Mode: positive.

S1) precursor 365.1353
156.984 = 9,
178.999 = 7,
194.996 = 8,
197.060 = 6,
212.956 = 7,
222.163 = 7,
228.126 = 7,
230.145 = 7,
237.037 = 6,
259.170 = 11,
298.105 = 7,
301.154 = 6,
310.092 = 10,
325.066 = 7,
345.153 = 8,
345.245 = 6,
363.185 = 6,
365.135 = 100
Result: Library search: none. No formula scored well. Observed at 6.0 min.

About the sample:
Organism or sample type: Homo sapiens
MS platform: maXis
Preparation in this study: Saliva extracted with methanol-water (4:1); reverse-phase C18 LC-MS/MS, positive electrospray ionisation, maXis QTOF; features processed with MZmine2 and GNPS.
Sample: method: C18 reverse phase, ESI positive, maXis; dentition stage: Mixed; material: saliva; clinical group: severe dental caries; extract: methanol-water (4:1)
Dataset: Children Saliva
